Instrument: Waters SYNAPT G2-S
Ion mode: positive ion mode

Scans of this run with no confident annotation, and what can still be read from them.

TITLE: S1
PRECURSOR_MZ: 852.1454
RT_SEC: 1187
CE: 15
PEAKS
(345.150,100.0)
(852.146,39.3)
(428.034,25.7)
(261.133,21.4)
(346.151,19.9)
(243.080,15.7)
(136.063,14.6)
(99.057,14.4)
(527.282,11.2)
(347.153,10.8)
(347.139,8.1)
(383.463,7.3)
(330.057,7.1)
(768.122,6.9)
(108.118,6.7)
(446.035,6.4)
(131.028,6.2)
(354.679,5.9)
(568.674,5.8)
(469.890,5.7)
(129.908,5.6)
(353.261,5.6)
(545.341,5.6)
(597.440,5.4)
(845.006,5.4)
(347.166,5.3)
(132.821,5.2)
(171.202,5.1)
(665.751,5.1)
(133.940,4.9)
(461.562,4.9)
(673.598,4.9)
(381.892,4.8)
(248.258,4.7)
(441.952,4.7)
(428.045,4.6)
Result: [M+H]+ of C25H40N7O18P3S, probably Acetoacetyl-CoA, CC(=O)CC(=O)SCCNC(=O)CCNC(=O)C(O)C(C)(C)COP(=O)(O)OP(=O)(O)OCC1OC(n2cnc3c(N)ncnc32)C(O)C1OP(=O)(O)O. Class: Fatty Acyls.
Candidates for C25H40N7O18P3S [M+H]+, with the chance of each: Acetoacetyl-CoA, CC(=O)CC(=O)SCCNC(=O)CCNC(=O)C(O)C(C)(C)COP(=O)(O)OP(=O)(O)OCC1OC(n2cnc3c(N)ncnc32)C(O)C1OP(=O)(O)O (0.82); CC=C(O)C(=O)SCCNC(=O)CCNC(=O)C(O)C(C)(C)COP(=O)(O)OP(=O)(O)OCC1OC(n2cnc3c(N)ncnc32)C(O)C1OP(=O)(O)O (0.06); CC(C=O)C(=O)SCCNC(=O)CCNC(=O)C(O)C(C)(C)COP(=O)(O)OP(=O)(O)OCC1OC(n2cnc3c(N)ncnc32)C(O)C1OP(=O)(O)O (0.04); something else (0.08)
Fragment ions: m/z 852.146 C25H41N7O18P3S+ (precursor); m/z 131.028 C4H7N2OS+; m/z 99.057 C4H7N2O+

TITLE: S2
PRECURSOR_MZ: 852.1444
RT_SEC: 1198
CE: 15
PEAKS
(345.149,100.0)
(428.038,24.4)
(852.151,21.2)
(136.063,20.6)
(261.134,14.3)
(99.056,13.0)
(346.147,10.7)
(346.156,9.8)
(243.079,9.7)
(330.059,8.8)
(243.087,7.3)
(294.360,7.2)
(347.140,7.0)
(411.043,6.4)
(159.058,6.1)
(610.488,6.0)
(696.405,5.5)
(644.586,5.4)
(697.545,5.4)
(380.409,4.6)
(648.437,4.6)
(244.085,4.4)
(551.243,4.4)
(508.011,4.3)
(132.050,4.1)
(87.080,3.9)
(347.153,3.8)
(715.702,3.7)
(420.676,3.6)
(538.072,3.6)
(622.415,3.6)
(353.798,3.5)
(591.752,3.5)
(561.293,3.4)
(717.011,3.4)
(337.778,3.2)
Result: [M+H]+ of C25H40N7O18P3S, probably Acetoacetyl-CoA, CC(=O)CC(=O)SCCNC(=O)CCNC(=O)C(O)C(C)(C)COP(=O)(O)OP(=O)(O)OCC1OC(n2cnc3c(N)ncnc32)C(O)C1OP(=O)(O)O. Class: Fatty Acyls.
Candidates for C25H40N7O18P3S [M+H]+, with the chance of each: Acetoacetyl-CoA, CC(=O)CC(=O)SCCNC(=O)CCNC(=O)C(O)C(C)(C)COP(=O)(O)OP(=O)(O)OCC1OC(n2cnc3c(N)ncnc32)C(O)C1OP(=O)(O)O (0.82); CC=C(O)C(=O)SCCNC(=O)CCNC(=O)C(O)C(C)(C)COP(=O)(O)OP(=O)(O)OCC1OC(n2cnc3c(N)ncnc32)C(O)C1OP(=O)(O)O (0.05); CC(C)(COP(=O)(O)OP(=O)(O)OCC1OC(n2cnc3c(N)ncnc32)C(O)C1OP(=O)(O)O)C(O)C(=O)NCCC(=O)NCCSC(=O)CCC=O (0.04); CC(C=O)C(=O)SCCNC(=O)CCNC(=O)C(O)C(C)(C)COP(=O)(O)OP(=O)(O)OCC1OC(n2cnc3c(N)ncnc32)C(O)C1OP(=O)(O)O (0.03); something else (0.06)
Fragment ions: m/z 159.058 C6H11N2OS+; m/z 99.056 C4H7N2O+

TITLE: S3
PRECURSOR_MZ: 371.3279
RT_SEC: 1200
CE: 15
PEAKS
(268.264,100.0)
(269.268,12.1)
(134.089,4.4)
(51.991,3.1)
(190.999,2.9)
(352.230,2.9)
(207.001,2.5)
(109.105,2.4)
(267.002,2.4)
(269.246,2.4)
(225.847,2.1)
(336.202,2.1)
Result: Best ion formula, uncertain: C21H43N2O3+.
Fragment ions: m/z 268.264 C17H34NO+

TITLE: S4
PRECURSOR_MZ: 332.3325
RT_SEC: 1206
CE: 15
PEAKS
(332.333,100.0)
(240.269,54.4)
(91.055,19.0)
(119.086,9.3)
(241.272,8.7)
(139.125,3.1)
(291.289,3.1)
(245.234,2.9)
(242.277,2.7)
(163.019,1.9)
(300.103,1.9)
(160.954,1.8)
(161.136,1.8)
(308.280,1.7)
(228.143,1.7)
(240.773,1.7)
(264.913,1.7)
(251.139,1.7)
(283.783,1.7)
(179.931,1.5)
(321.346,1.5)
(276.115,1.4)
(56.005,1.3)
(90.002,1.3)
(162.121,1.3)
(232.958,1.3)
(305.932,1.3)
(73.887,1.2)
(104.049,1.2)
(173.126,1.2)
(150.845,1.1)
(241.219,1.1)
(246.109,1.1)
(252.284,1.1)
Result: Likely Benzyl-dimethyl-tetradecylammonium, CCCCCCCCCCCCCC[N+](C)(C)Cc1ccccc1 or a close isomer (C23H42N, [M]+). Class: Benzene and substituted derivatives.
Candidates for C23H42N [M]+, with the chance of each: Benzyl-dimethyl-tetradecylammonium, CCCCCCCCCCCCCC[N+](C)(C)Cc1ccccc1 (0.88); something else (0.12)
Fragment ions: m/z 332.333 C23H42N+ (precursor); m/z 240.269 C16H34N+ (C7H8 lost); m/z 119.086 C9H11+; m/z 91.055 C7H7+

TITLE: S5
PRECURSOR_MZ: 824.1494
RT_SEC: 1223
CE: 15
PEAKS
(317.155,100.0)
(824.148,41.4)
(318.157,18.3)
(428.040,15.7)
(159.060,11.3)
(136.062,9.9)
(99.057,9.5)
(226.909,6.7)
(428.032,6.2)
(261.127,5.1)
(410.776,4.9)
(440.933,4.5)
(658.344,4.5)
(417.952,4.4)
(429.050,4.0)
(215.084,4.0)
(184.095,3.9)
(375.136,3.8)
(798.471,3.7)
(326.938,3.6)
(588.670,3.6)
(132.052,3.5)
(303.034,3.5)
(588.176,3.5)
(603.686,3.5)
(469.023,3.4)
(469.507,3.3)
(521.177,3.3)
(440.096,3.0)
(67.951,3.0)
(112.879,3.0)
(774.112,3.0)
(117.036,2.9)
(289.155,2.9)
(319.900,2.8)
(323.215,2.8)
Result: [M+H]+ of C24H40N7O17P3S, probably Propionyl-CoA, CCC(=O)SCCNC(=O)CCNC(=O)C(O)C(C)(C)COP(=O)(O)OP(=O)(O)OCC1OC(n2cnc3c(N)ncnc32)C(O)C1OP(=O)(O)O. Class: Fatty Acyls.
Candidates for C24H40N7O17P3S [M+H]+, with the chance of each: Propionyl-CoA, CCC(=O)SCCNC(=O)CCNC(=O)C(O)C(C)(C)COP(=O)(O)OP(=O)(O)OCC1OC(n2cnc3c(N)ncnc32)C(O)C1OP(=O)(O)O (0.81); CC(=O)CSCCNC(=O)CCNC(=O)C(O)C(C)(C)COP(=O)(O)OP(=O)(O)OCC1OC(n2cnc3c(N)ncnc32)C(O)C1OP(=O)(O)O (0.06); something else (0.13)
Fragment ions: m/z 824.148 C24H41N7O17P3S+ (precursor); m/z 226.909 C2HN2O5P2S+; m/z 159.060 C6H11N2OS+; m/z 99.057 C4H7N2O+

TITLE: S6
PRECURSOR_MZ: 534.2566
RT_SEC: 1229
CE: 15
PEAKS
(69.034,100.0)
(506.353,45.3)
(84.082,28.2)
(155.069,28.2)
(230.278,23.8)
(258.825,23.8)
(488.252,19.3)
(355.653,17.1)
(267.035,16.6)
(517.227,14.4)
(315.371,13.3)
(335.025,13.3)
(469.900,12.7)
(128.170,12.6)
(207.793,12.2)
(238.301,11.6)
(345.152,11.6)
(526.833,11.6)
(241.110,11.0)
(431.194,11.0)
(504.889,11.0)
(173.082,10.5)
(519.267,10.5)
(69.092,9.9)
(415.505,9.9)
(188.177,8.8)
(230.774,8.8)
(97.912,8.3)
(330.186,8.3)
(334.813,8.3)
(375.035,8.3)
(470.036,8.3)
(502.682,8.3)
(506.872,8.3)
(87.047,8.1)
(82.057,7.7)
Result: Neutral losses: NH3 to 517.227, CH2O2 to 488.252. No formula scored well. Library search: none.

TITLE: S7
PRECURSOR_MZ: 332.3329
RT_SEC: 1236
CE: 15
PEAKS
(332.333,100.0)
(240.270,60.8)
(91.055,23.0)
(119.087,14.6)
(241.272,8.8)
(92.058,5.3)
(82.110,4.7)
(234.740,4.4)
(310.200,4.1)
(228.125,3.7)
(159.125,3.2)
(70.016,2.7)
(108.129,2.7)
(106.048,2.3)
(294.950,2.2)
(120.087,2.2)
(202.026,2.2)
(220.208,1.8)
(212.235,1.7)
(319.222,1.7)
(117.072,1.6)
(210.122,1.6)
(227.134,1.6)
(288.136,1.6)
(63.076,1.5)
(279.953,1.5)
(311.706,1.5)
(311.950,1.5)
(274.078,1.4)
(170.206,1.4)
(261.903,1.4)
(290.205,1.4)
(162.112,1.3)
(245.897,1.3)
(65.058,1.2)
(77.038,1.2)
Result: Likely Benzyl-dimethyl-tetradecylammonium, CCCCCCCCCCCCCC[N+](C)(C)Cc1ccccc1 or a close isomer (C23H42N, [M]+). Class: Benzene and substituted derivatives.
Candidates for C23H42N [M]+, with the chance of each: Benzyl-dimethyl-tetradecylammonium, CCCCCCCCCCCCCC[N+](C)(C)Cc1ccccc1 (0.88); something else (0.12)
Fragment ions: m/z 332.333 C23H42N+ (precursor); m/z 240.270 C16H34N+ (C7H8 lost); m/z 91.055 C7H7+

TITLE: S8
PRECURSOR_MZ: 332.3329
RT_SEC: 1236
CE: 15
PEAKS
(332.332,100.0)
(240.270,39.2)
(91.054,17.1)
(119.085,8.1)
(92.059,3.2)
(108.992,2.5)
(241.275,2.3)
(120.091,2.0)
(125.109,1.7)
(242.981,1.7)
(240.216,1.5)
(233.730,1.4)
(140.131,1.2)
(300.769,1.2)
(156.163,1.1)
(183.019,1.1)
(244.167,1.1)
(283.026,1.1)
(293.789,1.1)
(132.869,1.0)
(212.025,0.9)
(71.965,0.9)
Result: Tentatively Benzyl-dimethyl-tetradecylammonium, CCCCCCCCCCCCCC[N+](C)(C)Cc1ccccc1 or a related isomer (C23H42N, [M]+). Class: Benzene and substituted derivatives. A better scan would help confirm this.
Candidates, with the chance of each: Benzyl-dimethyl-tetradecylammonium, CCCCCCCCCCCCCC[N+](C)(C)Cc1ccccc1 as [M]+ (0.52); N-benzylhexadecan-1-amine, CCCCCCCCCCCCCCCCNCc1ccccc1 as [M+H]+ (0.05); Piptamine(antibiotic), CCCCCCCCCCCCCCCN(C)Cc1ccccc1 as [M+H]+ (0.03); something else (0.40)
Fragment ions: m/z 332.332 C23H42N+ (precursor); m/z 240.270 C16H34N+ (C7H8 lost); m/z 119.085 C9H11+; m/z 91.054 C7H7+
